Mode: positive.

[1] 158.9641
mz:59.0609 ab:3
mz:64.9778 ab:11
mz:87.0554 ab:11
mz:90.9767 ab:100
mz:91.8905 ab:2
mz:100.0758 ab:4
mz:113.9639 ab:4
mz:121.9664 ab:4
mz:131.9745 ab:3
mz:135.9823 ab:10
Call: Reads as inorganic or metal-containing ion. This scan alone may not settle the call. (p = 0.78). Retention time: 425 s.

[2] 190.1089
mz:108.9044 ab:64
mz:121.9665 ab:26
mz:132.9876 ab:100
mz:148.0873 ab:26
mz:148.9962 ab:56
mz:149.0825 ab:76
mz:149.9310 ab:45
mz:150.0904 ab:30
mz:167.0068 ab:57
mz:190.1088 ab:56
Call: Composition C9H12N5+; not identified further. This scan alone may not settle the call. Much of the strong signal is not assigned to this ion. Retention time: 427 s.

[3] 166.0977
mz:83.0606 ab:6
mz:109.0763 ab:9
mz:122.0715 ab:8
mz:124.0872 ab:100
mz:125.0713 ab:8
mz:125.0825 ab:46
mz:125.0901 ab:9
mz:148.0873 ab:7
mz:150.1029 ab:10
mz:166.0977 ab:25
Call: Likely formula C8H11N3O ([M+H]+, ion C8H12N3O+). (p = 0.89). Retention time: 429 s.
Peaks: m/z 166.0977 precursor | m/z 148.0873 C8H10N3+ (H2O lost) | m/z 125.0713 C6H9N2O+ (C2H3N lost) | m/z 124.0872 C6H10N3+ (C2H2O lost) | m/z 122.0715 C6H8N3+ (C2H4O lost) | m/z 109.0763 C6H9N2+ (C2H3NO lost) | m/z 83.0606 C4H7N2+ (C4H5NO lost)
Ranked candidates for C8H11N3O [M+H]+: N-(2,5-dimethylpyrimidin-4-yl)acetamide, CC(=O)Nc1nc(C)ncc1C (in silico) (0.09) | CC(=O)Nc1cnc(C)nc1C (in silico) (0.04) | CC(=O)Nc1nc(C)cnc1C (in silico) (0.04) | none of these (0.83)

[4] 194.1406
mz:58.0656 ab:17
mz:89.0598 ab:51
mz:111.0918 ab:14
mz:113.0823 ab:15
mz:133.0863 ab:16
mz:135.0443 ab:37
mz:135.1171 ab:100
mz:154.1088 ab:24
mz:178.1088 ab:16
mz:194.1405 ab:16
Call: Ion formula probably C9H16N5+. This ion alone may not settle the call. Retention time: 433 s.

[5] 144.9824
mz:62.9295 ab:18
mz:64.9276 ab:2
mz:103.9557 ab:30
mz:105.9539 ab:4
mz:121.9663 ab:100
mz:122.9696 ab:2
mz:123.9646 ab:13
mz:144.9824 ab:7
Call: Reads as inorganic or metal-containing ion. (p = 0.80). Retention time: 434 s.

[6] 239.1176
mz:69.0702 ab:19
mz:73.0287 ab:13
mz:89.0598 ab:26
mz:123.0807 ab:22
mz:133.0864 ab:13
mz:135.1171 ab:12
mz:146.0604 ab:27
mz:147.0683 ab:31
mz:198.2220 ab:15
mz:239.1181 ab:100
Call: Ion formula probably C15H15N2O+. This scan alone may not settle the call. Retention time: 434 s.

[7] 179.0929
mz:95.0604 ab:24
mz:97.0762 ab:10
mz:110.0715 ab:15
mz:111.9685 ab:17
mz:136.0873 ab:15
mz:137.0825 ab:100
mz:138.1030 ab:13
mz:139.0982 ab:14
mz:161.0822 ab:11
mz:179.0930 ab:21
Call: Likely formula C8H10N4O ([M+H]+, ion C8H11N4O+). (p = 0.82). Retention time: 436 s.
Peaks: m/z 179.0930 precursor | m/z 161.0822 C8H9N4+ (H2O lost) | m/z 137.0825 C6H9N4+ (C2H2O lost) | m/z 136.0873 C7H10N3+ (HNCO lost) | m/z 110.0715 C5H8N3+ (C3H3NO lost) | m/z 97.0762 C5H9N2+ (C3H2N2O lost) | m/z 95.0604 C5H7N2+ (C3H4N2O lost)

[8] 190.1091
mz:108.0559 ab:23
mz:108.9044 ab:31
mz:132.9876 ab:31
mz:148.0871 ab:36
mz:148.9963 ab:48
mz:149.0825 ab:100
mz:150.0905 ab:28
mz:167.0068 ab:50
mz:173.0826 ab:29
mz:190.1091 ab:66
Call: Composition C9H12N5+; not identified further. This scan alone may not settle the call. (p = 0.97). Retention time: 437 s.
Peaks: m/z 190.1091 precursor | m/z 173.0826 C9H9N4+ (NH3 lost) | m/z 150.0905 C7H10N4+• | m/z 149.0825 C7H9N4+ (C2H3N lost) | m/z 148.0871 C8H10N3+ (CH2N2 lost) | m/z 108.0559 C5H6N3+ (C4H6N2 lost)

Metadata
Source: Homo sapiens
Mass spectrometer: Q Exactive
Study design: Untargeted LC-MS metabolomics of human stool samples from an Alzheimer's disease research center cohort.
Material: stool
Title: U19 Stanford ADRC Samples
Repository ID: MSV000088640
